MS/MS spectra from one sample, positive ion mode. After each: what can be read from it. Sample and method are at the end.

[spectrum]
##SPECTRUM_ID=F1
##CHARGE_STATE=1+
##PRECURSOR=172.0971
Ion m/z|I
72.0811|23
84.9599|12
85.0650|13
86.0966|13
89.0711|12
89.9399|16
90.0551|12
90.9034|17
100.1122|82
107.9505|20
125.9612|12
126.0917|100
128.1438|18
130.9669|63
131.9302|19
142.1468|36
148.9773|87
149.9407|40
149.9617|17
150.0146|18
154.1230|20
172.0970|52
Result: The ion is C8H14NO3+. Observed at 95 s.

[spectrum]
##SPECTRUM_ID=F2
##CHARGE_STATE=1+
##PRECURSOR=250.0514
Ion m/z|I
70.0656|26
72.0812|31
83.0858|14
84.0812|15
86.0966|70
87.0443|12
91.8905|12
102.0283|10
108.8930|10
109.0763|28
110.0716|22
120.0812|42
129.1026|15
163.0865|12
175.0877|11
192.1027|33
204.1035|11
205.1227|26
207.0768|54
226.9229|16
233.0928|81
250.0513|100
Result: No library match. No formula scored well. Low-mass fragments fit 110.0716 C5H8N3+, 109.0763 C6H9N2+, 87.0443 C4H7O2+, 86.0966 C5H12N+, 84.0812 C5H10N+, 72.0812 C4H10N+, 70.0656 C4H8N+. Often a marker: 110.0716 (histidine immonium), 86.0966 (leucine or isoleucine immonium), 84.0812 (lysine or pipecolate immonium); isomers are possible. Observed at 113 s.

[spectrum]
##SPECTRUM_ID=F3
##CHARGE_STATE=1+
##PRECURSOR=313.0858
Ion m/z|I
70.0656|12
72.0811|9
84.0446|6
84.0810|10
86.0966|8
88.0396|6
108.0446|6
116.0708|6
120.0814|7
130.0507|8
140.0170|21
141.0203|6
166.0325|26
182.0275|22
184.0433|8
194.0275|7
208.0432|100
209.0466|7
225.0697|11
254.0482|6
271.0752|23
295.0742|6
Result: Likely Acetaminophen mercapturate, CC(=O)Nc1ccc(O)c(SCC(NC(C)=O)C(=O)O)c1 (C13H16N2O5S, [M+H]+). Likely class: Carboxylic acids and derivatives. (p = 0.73). Observed at 113 s.
Structure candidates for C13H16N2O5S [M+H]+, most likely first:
- 73% Acetaminophen mercapturate, CC(=O)Nc1ccc(O)c(SCC(NC(C)=O)C(=O)O)c1
- 27% none of these
Peak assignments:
- 70.0656 = C4H8N+
- 72.0811 = C4H10N+
- 84.0446 = C4H6NO+
- 84.0810 = C5H10N+
- 86.0966 = C5H12N+
- 88.0396 = C3H6NO2+
- 108.0446 = C6H6NO+
- 116.0708 = C5H10NO2+
- 120.0814 = C8H10N+
- 130.0507 = C5H8NO3+ (*CC(NC(C)=O)C(=O)O)
- 140.0170 = C6H6NOS+
- 166.0325 = C8H8NOS+
- 182.0275 = C8H8NO2S+ (*Sc1cc(NC(C)=O)ccc1O)
- 184.0433 = C8H10NO2S+ (*Sc1cc(NC(C)=O)ccc1O)
- 194.0275 = C9H8NO2S+
- 208.0432 = C10H10NO2S+
- 225.0697 = C10H13N2O2S+ (C3H4O3 lost)
- 254.0482 = C11H12NO4S+ (C2H5NO lost)
- 271.0752 = C11H15N2O4S+ (C2H2O lost)

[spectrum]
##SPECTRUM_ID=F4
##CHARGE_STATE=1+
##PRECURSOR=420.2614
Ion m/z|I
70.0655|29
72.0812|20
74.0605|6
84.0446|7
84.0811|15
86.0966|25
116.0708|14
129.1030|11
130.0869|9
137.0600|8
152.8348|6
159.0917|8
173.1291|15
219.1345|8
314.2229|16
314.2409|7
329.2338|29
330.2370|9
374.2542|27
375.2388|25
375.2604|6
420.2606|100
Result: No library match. No formula scored well. Low-mass fragments fit 173.1291 C8H17N2O2+, 159.0917 C10H11N2+, 137.0600 C8H9O2+, 130.0869 C6H12NO2+, 129.1030 C6H13N2O+, 116.0708 C5H10NO2+, 86.0966 C5H12N+, 84.0811 C5H10N+, 84.0446 C4H6NO+, 74.0605 C3H8NO+, 72.0812 C4H10N+, 70.0655 C4H8N+. Often a marker: 159.0917 (tryptophan immonium), 86.0966 (leucine or isoleucine immonium), 84.0811 (lysine or pipecolate immonium); isomers are possible. Observed at 117 s.

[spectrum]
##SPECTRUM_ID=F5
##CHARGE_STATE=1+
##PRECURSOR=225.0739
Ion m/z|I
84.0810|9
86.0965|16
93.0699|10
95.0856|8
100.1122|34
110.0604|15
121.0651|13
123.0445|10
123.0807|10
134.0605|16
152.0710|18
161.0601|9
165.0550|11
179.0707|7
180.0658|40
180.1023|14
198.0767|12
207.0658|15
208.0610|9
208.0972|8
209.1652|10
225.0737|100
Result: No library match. No formula scored well. Low-mass fragments fit 152.0710 C8H10NO2+, 123.0807 C8H11O+, 95.0856 C7H11+, 93.0699 C7H9+. Observed at 120 s.

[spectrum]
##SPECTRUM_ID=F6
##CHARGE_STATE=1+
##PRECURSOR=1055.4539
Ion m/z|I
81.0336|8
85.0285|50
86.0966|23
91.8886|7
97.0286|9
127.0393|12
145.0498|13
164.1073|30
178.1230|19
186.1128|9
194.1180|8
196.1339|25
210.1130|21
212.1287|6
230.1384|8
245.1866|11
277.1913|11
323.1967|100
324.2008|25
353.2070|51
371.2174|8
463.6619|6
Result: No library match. No formula scored well. Low-mass fragments fit 164.1073 C10H14NO+, 145.0498 C6H9O4+, 127.0393 C6H7O3+, 97.0286 C5H5O2+, 86.0966 C5H12N+, 85.0285 C4H5O2+, 81.0336 C5H5O+. Often a marker: 86.0966 (leucine or isoleucine immonium); isomers are possible. Observed at 123 s.

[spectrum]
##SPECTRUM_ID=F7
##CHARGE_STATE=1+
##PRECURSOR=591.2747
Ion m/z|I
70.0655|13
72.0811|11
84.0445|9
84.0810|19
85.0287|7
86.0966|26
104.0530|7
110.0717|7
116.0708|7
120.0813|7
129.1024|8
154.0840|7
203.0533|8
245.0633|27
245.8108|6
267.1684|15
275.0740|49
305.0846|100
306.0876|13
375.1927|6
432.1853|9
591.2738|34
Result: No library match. No formula scored well. Mass differences fit C12H20O10 to 267.1684. Low-mass fragments fit 129.1024 C6H13N2O+, 120.0813 C8H10N+, 116.0708 C5H10NO2+, 110.0717 C5H8N3+, 86.0966 C5H12N+, 85.0287 C4H5O2+, 84.0810 C5H10N+, 84.0445 C4H6NO+, 72.0811 C4H10N+, 70.0655 C4H8N+. Often a marker: 86.0966 (leucine or isoleucine immonium), 84.0810 (lysine or pipecolate immonium); isomers are possible. Observed at 127 s.

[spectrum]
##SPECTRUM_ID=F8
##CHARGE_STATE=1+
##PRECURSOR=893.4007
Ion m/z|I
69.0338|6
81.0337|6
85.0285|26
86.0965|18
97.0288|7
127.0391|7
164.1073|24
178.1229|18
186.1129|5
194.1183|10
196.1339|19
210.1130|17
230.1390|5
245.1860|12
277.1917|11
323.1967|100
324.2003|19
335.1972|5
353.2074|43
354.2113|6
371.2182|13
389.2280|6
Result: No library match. No formula scored well. Low-mass fragments fit 164.1073 C10H14NO+, 127.0391 C6H7O3+, 97.0288 C5H5O2+, 86.0965 C5H12N+, 85.0285 C4H5O2+, 81.0337 C5H5O+, 69.0338 C4H5O+. Often a marker: 86.0965 (leucine or isoleucine immonium); isomers are possible. Observed at 127 s.

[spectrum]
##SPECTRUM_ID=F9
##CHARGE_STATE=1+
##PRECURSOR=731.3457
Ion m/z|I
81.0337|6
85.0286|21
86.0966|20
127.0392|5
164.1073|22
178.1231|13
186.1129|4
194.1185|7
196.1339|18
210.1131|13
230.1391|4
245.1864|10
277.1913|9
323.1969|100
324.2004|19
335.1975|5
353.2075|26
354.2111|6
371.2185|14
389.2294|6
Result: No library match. No formula scored well. Low-mass fragments fit 164.1073 C10H14NO+, 86.0966 C5H12N+, 85.0286 C4H5O2+, 81.0337 C5H5O+. Often a marker: 86.0966 (leucine or isoleucine immonium); isomers are possible. Observed at 129 s.

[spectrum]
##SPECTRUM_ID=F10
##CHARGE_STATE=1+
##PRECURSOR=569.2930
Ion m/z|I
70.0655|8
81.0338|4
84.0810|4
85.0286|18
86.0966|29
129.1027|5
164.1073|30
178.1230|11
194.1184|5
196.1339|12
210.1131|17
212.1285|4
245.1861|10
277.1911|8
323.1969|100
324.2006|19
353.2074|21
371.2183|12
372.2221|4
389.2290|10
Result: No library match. No formula scored well. Low-mass fragments fit 164.1073 C10H14NO+, 86.0966 C5H12N+, 85.0286 C4H5O2+, 70.0655 C4H8N+. Often a marker: 86.0966 (leucine or isoleucine immonium); isomers are possible. Observed at 131 s.

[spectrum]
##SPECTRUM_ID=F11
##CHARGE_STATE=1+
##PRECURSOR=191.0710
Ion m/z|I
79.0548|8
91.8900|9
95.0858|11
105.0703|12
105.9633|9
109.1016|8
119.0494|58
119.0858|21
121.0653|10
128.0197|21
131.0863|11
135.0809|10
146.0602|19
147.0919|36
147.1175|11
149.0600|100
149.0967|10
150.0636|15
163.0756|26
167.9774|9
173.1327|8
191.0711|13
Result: Ion formula probably C11H11O3+. (p = 0.76). Observed at 133 s.
Peak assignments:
- 79.0548 = C6H7+
- 105.0703 = C8H9+ (C3H2O3 lost)
- 119.0494 = C8H7O+ (C3H4O2 lost)
- 119.0858 = C9H11+ (C2O3 lost)
- 121.0653 = C8H9O+ (C3H2O2 lost)
- 135.0809 = C9H11O+ (C2O2 lost)
- 149.0600 = C9H9O2+ (C2H2O lost)
- 163.0756 = C10H11O2+ (CO lost)
- 191.0711 = precursor

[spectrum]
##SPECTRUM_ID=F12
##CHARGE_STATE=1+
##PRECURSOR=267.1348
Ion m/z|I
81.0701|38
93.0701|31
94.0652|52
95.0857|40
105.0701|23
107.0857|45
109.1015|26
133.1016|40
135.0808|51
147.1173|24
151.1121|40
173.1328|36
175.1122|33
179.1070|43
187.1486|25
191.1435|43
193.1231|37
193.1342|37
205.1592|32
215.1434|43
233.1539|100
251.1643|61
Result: Ion formula probably C13H19N2O4+. A better scan would help confirm this. (p = 0.77). Observed at 138 s.
Peak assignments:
- 81.0701 = C6H9+
- 93.0701 = C7H9+
- 94.0652 = C6H8N+
- 95.0857 = C7H11+
- 105.0701 = C8H9+
- 107.0857 = C8H11+
- 109.1015 = C8H13+
- 133.1016 = C10H13+
- 135.0808 = C9H11O+
- 147.1173 = C11H15+
- 151.1121 = C10H15O+
- 175.1122 = C12H15O+ (CH4N2O3 lost)
- 179.1070 = C11H15O2+ (C2H4N2O2 lost)
- 193.1231 = C12H17O2+ (CH2N2O2 lost)
- 193.1342 = C11H17N2O+ (C2H2O3 lost)

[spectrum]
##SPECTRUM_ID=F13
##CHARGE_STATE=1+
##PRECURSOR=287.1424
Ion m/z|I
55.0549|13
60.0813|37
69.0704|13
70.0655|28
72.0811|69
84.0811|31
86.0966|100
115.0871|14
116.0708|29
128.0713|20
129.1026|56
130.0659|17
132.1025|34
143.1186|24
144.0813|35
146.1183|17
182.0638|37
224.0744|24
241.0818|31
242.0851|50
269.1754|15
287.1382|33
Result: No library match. Formula candidates: C13H23N2O3S+, score 0.48. Mass differences fit C2H7N to 242.0851. Low-mass fragments fit 146.1183 C7H16NO2+, 143.1186 C7H15N2O+, 132.1025 C6H14NO2+, 129.1026 C6H13N2O+, 128.0713 C6H10NO2+, 116.0708 C5H10NO2+, 115.0871 C5H11N2O+, 86.0966 C5H12N+, 84.0811 C5H10N+, 72.0811 C4H10N+, 70.0655 C4H8N+, 69.0704 C5H9+, 60.0813 C3H10N+, 55.0549 C4H7+. Often a marker: 86.0966 (leucine or isoleucine immonium), 84.0811 (lysine or pipecolate immonium), 70.0655 (proline immonium); isomers are possible. Observed at 138 s.

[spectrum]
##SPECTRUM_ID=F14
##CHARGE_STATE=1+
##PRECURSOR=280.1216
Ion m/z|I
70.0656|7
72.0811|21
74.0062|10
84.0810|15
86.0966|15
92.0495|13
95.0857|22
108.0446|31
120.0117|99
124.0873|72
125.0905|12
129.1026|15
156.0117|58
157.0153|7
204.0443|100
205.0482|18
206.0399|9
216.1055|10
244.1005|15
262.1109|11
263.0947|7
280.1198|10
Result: Ion formula probably C11H22NO5S+. Observed at 139 s.

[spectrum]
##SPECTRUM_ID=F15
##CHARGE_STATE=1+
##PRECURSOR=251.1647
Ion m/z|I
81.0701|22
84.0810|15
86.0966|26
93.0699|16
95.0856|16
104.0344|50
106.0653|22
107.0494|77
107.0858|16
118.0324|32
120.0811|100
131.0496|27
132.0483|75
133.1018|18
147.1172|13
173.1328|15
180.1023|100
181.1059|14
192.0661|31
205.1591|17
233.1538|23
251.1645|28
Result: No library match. No formula scored well. Mass differences fit H2O to 233.1538, CH2O2 to 205.1591. Low-mass fragments fit 173.1328 C13H17+, 147.1172 C11H15+, 133.1018 C10H13+, 107.0858 C8H11+, 107.0494 C7H7O+, 95.0856 C7H11+, 93.0699 C7H9+, 86.0966 C5H12N+, 84.0810 C5H10N+, 81.0701 C6H9+. Often a marker: 86.0966 (leucine or isoleucine immonium); isomers are possible. Observed at 140 s.

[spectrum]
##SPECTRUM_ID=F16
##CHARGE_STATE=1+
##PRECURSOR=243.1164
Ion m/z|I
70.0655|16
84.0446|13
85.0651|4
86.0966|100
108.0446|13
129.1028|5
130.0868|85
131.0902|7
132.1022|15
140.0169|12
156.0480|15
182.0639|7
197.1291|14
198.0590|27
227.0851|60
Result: Ion formula probably C11H19N2O2S+. (p = 0.80). Observed at 141 s.
Peak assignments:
- 70.0655 = C4H8N+
- 84.0446 = C4H6NO+
- 85.0651 = C5H9O+
- 86.0966 = C5H12N+
- 108.0446 = C6H6NO+
- 129.1028 = C6H13N2O+
- 130.0868 = C6H12NO2+
- 132.1022 = C6H14NO2+
- 140.0169 = C6H6NOS+
- 156.0480 = C7H10NOS+ (C4H9NO lost)
- 182.0639 = C9H12NOS+ (C2H7NO lost)
- 197.1291 = C10H17N2O2+ (CH2S lost)
- 198.0590 = C9H12NO2S+ (C2H7N lost)
- 227.0851 = C10H15N2O2S+ (CH4 lost)

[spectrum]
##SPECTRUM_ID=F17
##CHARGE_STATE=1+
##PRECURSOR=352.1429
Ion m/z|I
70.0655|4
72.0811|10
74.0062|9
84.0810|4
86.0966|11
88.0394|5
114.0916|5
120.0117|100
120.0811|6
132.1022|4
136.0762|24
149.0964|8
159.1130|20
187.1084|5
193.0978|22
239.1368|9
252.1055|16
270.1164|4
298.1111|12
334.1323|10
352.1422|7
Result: Ion formula probably C14H26NO7S+. (p = 0.50). Observed at 144 s.
Peak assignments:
- 70.0655 = C4H8N+
- 72.0811 = C4H10N+
- 74.0062 = C2H4NS+
- 84.0810 = C5H10N+
- 86.0966 = C5H12N+
- 88.0394 = C3H6NO2+
- 114.0916 = C6H12NO+
- 120.0117 = C3H6NO2S+
- 120.0811 = C8H10N+
- 132.1022 = C6H14NO2+
- 136.0762 = C8H10NO+
- 149.0964 = C10H13O+
- 252.1055 = C13H18NO2S+
- 270.1164 = C13H20NO3S+ (CH6O4 lost)
- 298.1111 = C14H20NO4S+ (3 H2O lost)
- 334.1323 = C14H24NO6S+ (H2O lost)
- 352.1422 = precursor

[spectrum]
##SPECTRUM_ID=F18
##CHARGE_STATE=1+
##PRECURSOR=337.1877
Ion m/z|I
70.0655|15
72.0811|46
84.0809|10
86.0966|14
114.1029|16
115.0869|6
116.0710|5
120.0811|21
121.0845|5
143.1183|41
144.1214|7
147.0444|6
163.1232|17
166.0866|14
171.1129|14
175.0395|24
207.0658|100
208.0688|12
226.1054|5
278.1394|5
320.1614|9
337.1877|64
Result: Likely Sinapoylagmatine, COc1cc(C=CC(=O)NCCCCN=C(N)N)cc(OC)c1O or a close isomer (C16H24N4O4, [M+H]+). Likely class: Cinnamic acids and derivatives. (p = 0.86). Observed at 145 s.
Structure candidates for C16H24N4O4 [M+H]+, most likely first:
- 32% Sinapoylagmatine, COc1cc(C=CC(=O)NCCCCN=C(N)N)cc(OC)c1O
- 68% none of these
Peak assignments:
- 70.0655 = C4H8N+
- 72.0811 = C4H10N+
- 84.0809 = C5H10N+
- 86.0966 = C5H12N+
- 114.1029 = C5H12N3+
- 115.0869 = C5H11N2O+
- 116.0710 = C5H10NO2+
- 120.0811 = C8H10N+
- 143.1183 = C7H15N2O+
- 147.0444 = C9H7O2+
- 163.1232 = C10H15N2+
- 166.0866 = C9H12NO2+
- 171.1129 = C8H15N2O2+
- 175.0395 = C10H7O3+
- 207.0658 = C11H11O4+
- 278.1394 = C15H20NO4+ (CH5N3 lost)
- 320.1614 = C16H22N3O4+ (NH3 lost)
- 337.1877 = precursor

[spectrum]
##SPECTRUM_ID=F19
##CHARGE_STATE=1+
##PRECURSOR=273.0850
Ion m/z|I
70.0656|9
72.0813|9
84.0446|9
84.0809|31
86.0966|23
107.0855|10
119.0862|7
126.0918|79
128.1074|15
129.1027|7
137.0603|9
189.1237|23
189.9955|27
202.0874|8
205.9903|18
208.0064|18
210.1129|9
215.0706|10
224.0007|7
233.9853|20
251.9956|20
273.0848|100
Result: The ion is C12H14N2NaO4+. This ion alone may not settle the call. Observed at 150 s.

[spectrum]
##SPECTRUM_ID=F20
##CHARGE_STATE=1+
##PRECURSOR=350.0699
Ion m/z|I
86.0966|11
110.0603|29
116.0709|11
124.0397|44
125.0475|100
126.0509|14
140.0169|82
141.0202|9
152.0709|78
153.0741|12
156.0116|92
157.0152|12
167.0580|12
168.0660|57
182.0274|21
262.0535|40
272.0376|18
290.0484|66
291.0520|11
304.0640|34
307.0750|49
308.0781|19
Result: Ion formula probably C16H16NO6S+. (p = 0.76). Observed at 151 s.
Peak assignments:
- 110.0603 = C6H8NO+
- 116.0709 = C5H10NO2+
- 124.0397 = C6H6NO2+
- 125.0475 = C6H7NO2+•
- 140.0169 = C6H6NOS+
- 152.0709 = C8H10NO2+
- 156.0116 = C6H6NO2S+
- 167.0580 = C8H9NO3+•
- 168.0660 = C8H10NO3+
- 182.0274 = C8H8NO2S+
- 262.0535 = C13H12NO3S+ (C3H4O3 lost)
- 272.0376 = C14H10NO3S+ (C2H6O3 lost)
- 290.0484 = C14H12NO4S+ (C2H4O2 lost)
- 304.0640 = C15H14NO4S+ (CH2O2 lost)

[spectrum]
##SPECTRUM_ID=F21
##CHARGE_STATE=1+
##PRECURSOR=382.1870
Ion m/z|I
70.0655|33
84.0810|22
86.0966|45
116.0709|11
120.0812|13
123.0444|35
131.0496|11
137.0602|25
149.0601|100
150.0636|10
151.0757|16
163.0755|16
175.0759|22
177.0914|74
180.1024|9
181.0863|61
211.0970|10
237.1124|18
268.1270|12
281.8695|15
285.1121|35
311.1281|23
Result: Ion formula probably C19H28NO7+. (p = 0.79). Observed at 152 s.
Peak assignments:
- 123.0444 = C7H7O2+
- 131.0496 = C9H7O+
- 137.0602 = C8H9O2+
- 149.0601 = C9H9O2+
- 151.0757 = C9H11O2+
- 163.0755 = C10H11O2+
- 175.0759 = C11H11O2+
- 177.0914 = C11H13O2+
- 180.1024 = C10H14NO2+
- 181.0863 = C10H13O3+
- 211.0970 = C11H15O4+
- 237.1124 = C13H17O4+
- 285.1121 = C17H17O4+ (C2H11NO3 lost)
- 311.1281 = C19H19O4+ (H9NO3 lost)

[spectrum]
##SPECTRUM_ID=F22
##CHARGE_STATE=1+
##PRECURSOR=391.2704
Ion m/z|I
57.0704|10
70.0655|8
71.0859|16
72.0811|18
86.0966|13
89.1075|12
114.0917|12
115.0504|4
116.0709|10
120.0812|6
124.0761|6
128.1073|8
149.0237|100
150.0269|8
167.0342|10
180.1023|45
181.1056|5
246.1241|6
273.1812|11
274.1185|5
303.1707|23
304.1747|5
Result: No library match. Formula candidates: C21H35N4O3+, score 0.40. Low-mass fragments fit 128.1073 C7H14NO+, 124.0761 C7H10NO+, 120.0812 C8H10N+, 116.0709 C5H10NO2+, 114.0917 C6H12NO+, 89.1075 C4H13N2+, 86.0966 C5H12N+, 72.0811 C4H10N+, 71.0859 C5H11+, 70.0655 C4H8N+, 57.0704 C4H9+. Observed at 153 s.

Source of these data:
Species: Homo sapiens
Instrument: Q Exactive
Preparation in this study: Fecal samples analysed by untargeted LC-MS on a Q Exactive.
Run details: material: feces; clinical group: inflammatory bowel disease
Data set: IBD Stool Samples Metabolomics
